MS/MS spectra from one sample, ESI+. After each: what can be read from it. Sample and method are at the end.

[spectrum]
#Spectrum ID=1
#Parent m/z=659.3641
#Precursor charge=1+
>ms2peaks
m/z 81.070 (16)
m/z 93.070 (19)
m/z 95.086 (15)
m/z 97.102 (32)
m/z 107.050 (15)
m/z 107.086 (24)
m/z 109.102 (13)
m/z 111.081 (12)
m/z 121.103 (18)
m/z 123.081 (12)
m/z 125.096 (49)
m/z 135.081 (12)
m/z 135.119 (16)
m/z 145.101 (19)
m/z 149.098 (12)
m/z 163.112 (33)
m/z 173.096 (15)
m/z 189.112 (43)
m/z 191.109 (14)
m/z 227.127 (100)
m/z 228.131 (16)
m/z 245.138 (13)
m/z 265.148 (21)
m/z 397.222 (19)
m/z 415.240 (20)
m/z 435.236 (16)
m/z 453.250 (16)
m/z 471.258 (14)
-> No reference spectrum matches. Formula: undetermined. Fragments with one fitting formula: 145.101 C11H13+, 111.081 C7H11O+, 109.102 C8H13+, 107.086 C8H11+, 107.050 C7H7O+, 97.102 C7H13+, 95.086 C7H11+, 93.070 C7H9+, 81.070 C6H9+. RT = 287 s

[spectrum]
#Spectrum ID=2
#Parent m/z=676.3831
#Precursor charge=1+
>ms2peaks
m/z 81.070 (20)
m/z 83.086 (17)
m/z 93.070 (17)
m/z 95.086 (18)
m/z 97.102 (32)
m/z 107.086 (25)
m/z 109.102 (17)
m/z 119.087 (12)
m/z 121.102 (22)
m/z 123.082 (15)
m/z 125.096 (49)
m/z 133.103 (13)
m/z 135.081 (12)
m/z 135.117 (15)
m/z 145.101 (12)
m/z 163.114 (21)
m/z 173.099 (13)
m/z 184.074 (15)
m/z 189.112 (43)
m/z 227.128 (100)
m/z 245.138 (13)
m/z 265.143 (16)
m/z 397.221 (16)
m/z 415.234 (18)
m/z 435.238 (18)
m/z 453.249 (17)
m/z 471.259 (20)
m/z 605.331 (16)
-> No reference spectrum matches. Formula: undetermined. Fragments with one fitting formula: 145.101 C11H13+, 135.117 C10H15+, 125.096 C8H13O+, 121.102 C9H13+, 109.102 C8H13+, 107.086 C8H11+, 97.102 C7H13+, 95.086 C7H11+, 93.070 C7H9+, 83.086 C6H11+, 81.070 C6H9+. RT = 288 s

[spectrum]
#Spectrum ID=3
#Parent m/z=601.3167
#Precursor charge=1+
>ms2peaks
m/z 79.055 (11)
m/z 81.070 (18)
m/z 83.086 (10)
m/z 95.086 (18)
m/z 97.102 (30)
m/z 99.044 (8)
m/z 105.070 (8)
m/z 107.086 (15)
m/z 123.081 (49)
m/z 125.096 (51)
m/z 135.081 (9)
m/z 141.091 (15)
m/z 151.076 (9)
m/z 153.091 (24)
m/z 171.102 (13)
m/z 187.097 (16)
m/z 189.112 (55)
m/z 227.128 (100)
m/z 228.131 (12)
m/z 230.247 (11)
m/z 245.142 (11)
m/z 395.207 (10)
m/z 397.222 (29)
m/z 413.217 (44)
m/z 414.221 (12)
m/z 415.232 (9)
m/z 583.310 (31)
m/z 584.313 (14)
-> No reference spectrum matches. Formula: undetermined. Fragments with one fitting formula: 123.081 C8H11O+, 107.086 C8H11+, 105.070 C8H9+, 99.044 C5H7O2+, 97.102 C7H13+, 95.086 C7H11+, 83.086 C6H11+, 81.070 C6H9+, 79.055 C6H7+. RT = 288 s

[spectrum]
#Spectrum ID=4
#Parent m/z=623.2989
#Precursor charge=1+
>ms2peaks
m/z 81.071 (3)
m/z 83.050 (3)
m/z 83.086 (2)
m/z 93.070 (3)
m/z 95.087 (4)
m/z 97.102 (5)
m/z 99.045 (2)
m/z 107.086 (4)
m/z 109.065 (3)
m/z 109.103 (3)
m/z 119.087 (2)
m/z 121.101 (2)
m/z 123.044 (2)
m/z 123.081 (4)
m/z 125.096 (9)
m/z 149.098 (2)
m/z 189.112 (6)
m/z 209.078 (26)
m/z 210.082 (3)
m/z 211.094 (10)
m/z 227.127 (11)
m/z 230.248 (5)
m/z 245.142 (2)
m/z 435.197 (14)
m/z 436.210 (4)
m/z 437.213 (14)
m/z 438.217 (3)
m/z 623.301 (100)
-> Ion formula probably C30H48NaO12+. Confidence 0.58. RT = 288 s.
Peak assignments: m/z 81.071 C6H9+; m/z 83.050 C5H7O+; m/z 83.086 C6H11+; m/z 93.070 C7H9+; m/z 97.102 C7H13+; m/z 99.045 C5H7O2+; m/z 107.086 C8H11+; m/z 109.065 C7H9O+; m/z 121.101 C9H13+; m/z 123.044 C7H7O2+; m/z 123.081 C8H11O+; m/z 125.096 C8H13O+; m/z 189.112 C9H17O4+; m/z 209.078 C9H14NaO4+; m/z 211.094 C9H16NaO4+; m/z 227.127 C12H19O4+; m/z 435.197 C21H32NaO8+; m/z 436.210 C23H32O8+•; m/z 437.213 C21H34NaO8+; m/z 623.301 C30H48NaO12+ precursor

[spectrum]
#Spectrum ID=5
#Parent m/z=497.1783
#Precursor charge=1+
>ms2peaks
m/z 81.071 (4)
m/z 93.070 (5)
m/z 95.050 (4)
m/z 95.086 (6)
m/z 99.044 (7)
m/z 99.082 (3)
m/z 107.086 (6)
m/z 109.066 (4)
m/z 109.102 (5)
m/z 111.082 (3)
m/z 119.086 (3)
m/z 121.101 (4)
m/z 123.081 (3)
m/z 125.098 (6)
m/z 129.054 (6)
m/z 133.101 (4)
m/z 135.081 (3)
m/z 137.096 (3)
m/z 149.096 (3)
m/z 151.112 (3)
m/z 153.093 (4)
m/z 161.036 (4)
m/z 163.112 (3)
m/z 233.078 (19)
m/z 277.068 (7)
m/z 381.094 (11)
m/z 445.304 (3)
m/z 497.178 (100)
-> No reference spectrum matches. Formula: undetermined. Fragments with one fitting formula: 163.112 C11H15O+, 135.081 C9H11O+, 133.101 C10H13+, 123.081 C8H11O+, 121.101 C9H13+, 119.086 C9H11+, 109.102 C8H13+, 107.086 C8H11+, 99.044 C5H7O2+, 95.086 C7H11+, 95.050 C6H7O+, 93.070 C7H9+, 81.071 C6H9+. RT = 288 s

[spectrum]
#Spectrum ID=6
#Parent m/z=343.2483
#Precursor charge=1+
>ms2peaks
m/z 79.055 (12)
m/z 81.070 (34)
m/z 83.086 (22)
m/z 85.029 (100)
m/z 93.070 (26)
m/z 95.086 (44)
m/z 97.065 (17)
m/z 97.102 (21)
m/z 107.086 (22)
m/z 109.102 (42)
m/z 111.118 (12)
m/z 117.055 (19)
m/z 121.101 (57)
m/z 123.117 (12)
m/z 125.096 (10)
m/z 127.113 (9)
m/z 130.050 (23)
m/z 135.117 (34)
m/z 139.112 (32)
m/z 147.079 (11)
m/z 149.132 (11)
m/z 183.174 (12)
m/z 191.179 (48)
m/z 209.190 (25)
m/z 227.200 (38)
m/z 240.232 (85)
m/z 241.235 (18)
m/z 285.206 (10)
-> Ion formula C19H35O5+; adduct and structure open. A better scan would help confirm this. Confidence 0.90. RT = 289 s.
Peak assignments: m/z 79.055 C6H7+; m/z 81.070 C6H9+; m/z 83.086 C6H11+; m/z 85.029 C4H5O2+; m/z 93.070 C7H9+; m/z 95.086 C7H11+; m/z 97.065 C6H9O+; m/z 97.102 C7H13+; m/z 107.086 C8H11+; m/z 109.102 C8H13+; m/z 117.055 C5H9O3+; m/z 121.101 C9H13+; m/z 123.117 C9H15+; m/z 125.096 C8H13O+; m/z 135.117 C10H15+; m/z 139.112 C9H15O+; m/z 149.132 C11H17+; m/z 183.174 C12H23O+; m/z 191.179 C14H23+; m/z 209.190 C14H25O+; m/z 227.200 C14H27O2+; m/z 285.206 C16H29O4+

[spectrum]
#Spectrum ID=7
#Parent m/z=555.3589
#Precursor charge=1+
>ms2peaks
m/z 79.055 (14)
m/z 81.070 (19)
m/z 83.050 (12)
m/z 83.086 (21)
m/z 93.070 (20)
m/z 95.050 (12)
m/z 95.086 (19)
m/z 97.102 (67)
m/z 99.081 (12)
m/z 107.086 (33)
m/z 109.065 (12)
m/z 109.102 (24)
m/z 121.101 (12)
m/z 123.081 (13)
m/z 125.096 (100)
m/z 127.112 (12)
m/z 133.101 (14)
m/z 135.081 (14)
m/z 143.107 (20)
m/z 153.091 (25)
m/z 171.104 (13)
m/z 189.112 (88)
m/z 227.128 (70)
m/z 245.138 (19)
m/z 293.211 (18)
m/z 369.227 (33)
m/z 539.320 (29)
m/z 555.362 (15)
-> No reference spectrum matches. Formula: undetermined. Fragments with one fitting formula: 133.101 C10H13+, 121.101 C9H13+, 109.102 C8H13+, 109.065 C7H9O+, 107.086 C8H11+, 99.081 C6H11O+, 97.102 C7H13+, 95.086 C7H11+, 95.050 C6H7O+, 93.070 C7H9+, 83.086 C6H11+, 83.050 C5H7O+, 81.070 C6H9+, 79.055 C6H7+. RT = 289 s

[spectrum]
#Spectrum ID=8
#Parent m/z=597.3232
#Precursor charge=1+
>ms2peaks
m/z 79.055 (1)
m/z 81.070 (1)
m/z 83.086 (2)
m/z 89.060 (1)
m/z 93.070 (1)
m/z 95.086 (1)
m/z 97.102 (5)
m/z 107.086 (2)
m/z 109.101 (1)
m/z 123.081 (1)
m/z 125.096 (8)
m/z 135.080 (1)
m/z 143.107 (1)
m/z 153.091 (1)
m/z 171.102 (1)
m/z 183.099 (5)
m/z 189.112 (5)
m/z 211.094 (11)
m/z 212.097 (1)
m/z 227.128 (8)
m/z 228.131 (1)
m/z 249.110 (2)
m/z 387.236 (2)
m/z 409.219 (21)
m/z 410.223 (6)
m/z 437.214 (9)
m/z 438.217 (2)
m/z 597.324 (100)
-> Ion formula probably C29H50NaO11+. RT = 289 s.
Peak assignments: m/z 79.055 C6H7+; m/z 81.070 C6H9+; m/z 83.086 C6H11+; m/z 89.060 C4H9O2+; m/z 93.070 C7H9+; m/z 95.086 C7H11+; m/z 97.102 C7H13+; m/z 107.086 C8H11+; m/z 123.081 C8H11O+; m/z 125.096 C8H13O+; m/z 135.080 C9H11O+; m/z 143.107 C8H15O2+; m/z 153.091 C9H13O2+; m/z 171.102 C9H15O3+; m/z 183.099 C8H16NaO3+; m/z 189.112 C9H17O4+; m/z 211.094 C9H16NaO4+; m/z 227.128 C12H19O4+; m/z 249.110 C12H18NaO4+; m/z 409.219 C20H34NaO7+; m/z 437.214 C21H34NaO8+; m/z 597.324 C29H50NaO11+ precursor

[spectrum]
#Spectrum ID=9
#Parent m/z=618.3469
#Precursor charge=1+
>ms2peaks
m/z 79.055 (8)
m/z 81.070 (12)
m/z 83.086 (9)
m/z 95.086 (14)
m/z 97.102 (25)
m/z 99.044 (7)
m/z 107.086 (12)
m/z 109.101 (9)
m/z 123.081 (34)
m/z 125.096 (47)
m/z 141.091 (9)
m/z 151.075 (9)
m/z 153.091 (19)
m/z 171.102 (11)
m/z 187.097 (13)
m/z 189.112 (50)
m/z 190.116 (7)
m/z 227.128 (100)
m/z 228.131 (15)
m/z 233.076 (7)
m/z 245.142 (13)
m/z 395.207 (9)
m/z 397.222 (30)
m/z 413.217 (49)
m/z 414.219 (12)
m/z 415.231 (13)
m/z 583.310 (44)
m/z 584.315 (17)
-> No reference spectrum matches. Formula: undetermined. Precursor loses H2O + NH3 to 583.310. Fragments with one fitting formula: 109.101 C8H13+, 107.086 C8H11+, 99.044 C5H7O2+, 97.102 C7H13+, 95.086 C7H11+, 83.086 C6H11+, 81.070 C6H9+, 79.055 C6H7+. RT = 289 s

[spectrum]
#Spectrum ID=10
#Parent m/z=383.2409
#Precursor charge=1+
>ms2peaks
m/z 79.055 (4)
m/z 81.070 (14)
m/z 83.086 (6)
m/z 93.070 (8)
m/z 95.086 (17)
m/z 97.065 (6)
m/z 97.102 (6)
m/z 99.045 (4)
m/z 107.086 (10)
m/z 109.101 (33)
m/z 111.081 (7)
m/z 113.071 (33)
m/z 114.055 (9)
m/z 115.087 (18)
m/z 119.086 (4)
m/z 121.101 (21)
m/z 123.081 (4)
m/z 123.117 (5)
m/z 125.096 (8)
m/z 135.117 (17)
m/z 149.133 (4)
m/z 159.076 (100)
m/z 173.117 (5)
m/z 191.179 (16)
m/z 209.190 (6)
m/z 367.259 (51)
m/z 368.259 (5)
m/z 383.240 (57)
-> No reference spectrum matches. Formula: undetermined. Fragments with one fitting formula: 159.076 C6H11N2O3+, 135.117 C10H15+, 123.117 C9H15+, 121.101 C9H13+, 115.087 C5H11N2O+, 114.055 C5H8NO2+, 113.071 C5H9N2O+, 111.081 C7H11O+, 109.101 C8H13+, 107.086 C8H11+, 97.102 C7H13+, 97.065 C6H9O+, 95.086 C7H11+, 93.070 C7H9+, 83.086 C6H11+, 81.070 C6H9+. RT = 290 s

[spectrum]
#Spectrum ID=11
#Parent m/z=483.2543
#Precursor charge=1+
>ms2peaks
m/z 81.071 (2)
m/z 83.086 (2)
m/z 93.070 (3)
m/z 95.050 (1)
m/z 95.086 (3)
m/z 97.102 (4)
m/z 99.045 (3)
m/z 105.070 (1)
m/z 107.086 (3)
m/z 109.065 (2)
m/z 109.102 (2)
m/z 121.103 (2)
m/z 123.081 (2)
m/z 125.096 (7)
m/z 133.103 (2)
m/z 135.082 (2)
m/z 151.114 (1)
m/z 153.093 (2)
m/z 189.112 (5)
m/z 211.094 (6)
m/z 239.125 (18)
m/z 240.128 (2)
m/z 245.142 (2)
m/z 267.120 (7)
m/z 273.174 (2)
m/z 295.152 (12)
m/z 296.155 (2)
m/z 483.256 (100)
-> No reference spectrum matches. Formula: undetermined. Fragments with one fitting formula: 109.102 C8H13+, 109.065 C7H9O+, 107.086 C8H11+, 105.070 C8H9+, 99.045 C5H7O2+, 97.102 C7H13+, 95.086 C7H11+, 95.050 C6H7O+, 93.070 C7H9+, 83.086 C6H11+, 81.071 C6H9+. RT = 291 s

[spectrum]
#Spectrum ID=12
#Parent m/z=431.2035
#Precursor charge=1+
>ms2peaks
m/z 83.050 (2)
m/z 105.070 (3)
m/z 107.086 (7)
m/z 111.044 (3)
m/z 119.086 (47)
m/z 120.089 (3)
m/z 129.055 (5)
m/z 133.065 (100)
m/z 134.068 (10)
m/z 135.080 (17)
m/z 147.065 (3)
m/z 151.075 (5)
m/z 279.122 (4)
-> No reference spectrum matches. Formula candidates: C19H31N2O9+ (score 0.13, explains 100%). Fragments with one fitting formula: 119.086 C9H11+, 107.086 C8H11+. RT = 291 s

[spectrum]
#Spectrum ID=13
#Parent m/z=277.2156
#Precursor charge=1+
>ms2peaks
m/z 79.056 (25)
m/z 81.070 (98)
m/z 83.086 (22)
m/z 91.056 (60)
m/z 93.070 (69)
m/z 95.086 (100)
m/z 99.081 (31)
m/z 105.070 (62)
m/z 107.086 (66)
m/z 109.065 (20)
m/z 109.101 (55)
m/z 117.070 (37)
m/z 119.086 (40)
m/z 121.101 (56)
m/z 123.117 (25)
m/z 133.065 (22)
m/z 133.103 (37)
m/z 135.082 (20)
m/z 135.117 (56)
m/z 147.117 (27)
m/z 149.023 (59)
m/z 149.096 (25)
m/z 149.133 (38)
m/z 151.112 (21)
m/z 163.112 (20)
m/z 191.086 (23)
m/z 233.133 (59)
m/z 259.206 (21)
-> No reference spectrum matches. Formula candidates: C18H29O2+ (score 0.82, explains 76%). If C18H29O2+: peaks explained: 259.206 C18H27O+, 163.112 C11H15O+, 151.112 C10H15O+, 149.133 C11H17+, 149.096 C10H13O+, 147.117 C11H15+, 135.117 C10H15+, 133.065 C9H9O+, 123.117 C9H15+, 121.101 C9H13+, 119.086 C9H11+, 117.070 C9H9+, 109.101 C8H13+, 109.065 C7H9O+, 107.086 C8H11+, 105.070 C8H9+, 99.081 C6H11O+, 95.086 C7H11+, 93.070 C7H9+, 83.086 C6H11+, 81.070 C6H9+. Precursor loses H2O to 259.206. RT = 291 s

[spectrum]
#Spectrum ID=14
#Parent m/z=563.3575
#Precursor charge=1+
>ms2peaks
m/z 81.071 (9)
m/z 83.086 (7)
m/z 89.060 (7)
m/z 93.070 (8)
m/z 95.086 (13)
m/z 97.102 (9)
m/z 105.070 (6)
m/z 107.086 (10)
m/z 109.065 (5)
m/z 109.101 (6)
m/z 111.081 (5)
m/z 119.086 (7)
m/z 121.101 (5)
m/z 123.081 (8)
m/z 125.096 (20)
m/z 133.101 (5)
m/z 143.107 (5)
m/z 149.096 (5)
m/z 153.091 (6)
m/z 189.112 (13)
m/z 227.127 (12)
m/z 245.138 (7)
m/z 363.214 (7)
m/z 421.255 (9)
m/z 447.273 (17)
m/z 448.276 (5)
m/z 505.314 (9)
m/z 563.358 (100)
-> Ion formula probably C32H51O8+. A better scan would help confirm this. Confidence 0.72. RT = 291 s.
Peak assignments: m/z 81.071 C6H9+; m/z 83.086 C6H11+; m/z 93.070 C7H9+; m/z 95.086 C7H11+; m/z 97.102 C7H13+; m/z 105.070 C8H9+; m/z 107.086 C8H11+; m/z 109.065 C7H9O+; m/z 109.101 C8H13+; m/z 111.081 C7H11O+; m/z 119.086 C9H11+; m/z 121.101 C9H13+; m/z 123.081 C8H11O+; m/z 125.096 C8H13O+; m/z 133.101 C10H13+; m/z 143.107 C8H15O2+; m/z 149.096 C10H13O+; m/z 153.091 C9H13O2+; m/z 189.112 C9H17O4+; m/z 227.127 C12H19O4+; m/z 245.138 C12H21O5+; m/z 447.273 C26H39O6+; m/z 505.314 C29H45O7+; m/z 563.358 C32H51O8+ precursor
Candidates for C32H50O8 [M+H]+, with the chance of each: 0.13 C=C1C=C(C)C(C)(O)CC(O)CC(=O)C(O)C(O)C(C)CC(C)OC(=O)C(C)=CCCC=CC2OC2CC(C)C1; 0.04 amphidinolide H, C=C1C=C(C)C(C)CC(O)CC(=O)C(O)C(O)C(C)CC(CO)OC(=O)C(C)=CCCC=CC2OC2CC(C)C1; 0.83 other

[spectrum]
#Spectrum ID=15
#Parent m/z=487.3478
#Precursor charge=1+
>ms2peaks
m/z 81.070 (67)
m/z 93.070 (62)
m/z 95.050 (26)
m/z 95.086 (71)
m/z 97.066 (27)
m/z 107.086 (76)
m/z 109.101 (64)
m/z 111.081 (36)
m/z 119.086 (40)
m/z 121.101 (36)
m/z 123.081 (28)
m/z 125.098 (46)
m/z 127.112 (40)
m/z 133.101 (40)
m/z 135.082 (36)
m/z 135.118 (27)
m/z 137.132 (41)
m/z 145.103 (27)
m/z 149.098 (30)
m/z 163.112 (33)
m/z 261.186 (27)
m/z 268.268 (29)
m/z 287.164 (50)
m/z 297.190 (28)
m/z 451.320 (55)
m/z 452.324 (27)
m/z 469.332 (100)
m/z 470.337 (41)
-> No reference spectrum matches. Formula: undetermined. Fragments with one fitting formula: 137.132 C10H17+, 133.101 C10H13+, 127.112 C8H15O+, 123.081 C8H11O+, 121.101 C9H13+, 119.086 C9H11+, 111.081 C7H11O+, 109.101 C8H13+, 107.086 C8H11+, 95.086 C7H11+, 95.050 C6H7O+, 93.070 C7H9+, 81.070 C6H9+. RT = 292 s

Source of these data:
Listed for the study as a whole: Homo sapiens, environmental samples
Instrument: Orbitrap (Q-Exactive)
Preparation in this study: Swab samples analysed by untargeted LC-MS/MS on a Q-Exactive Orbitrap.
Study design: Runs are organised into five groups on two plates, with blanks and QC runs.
This injection: material: swab
Accession: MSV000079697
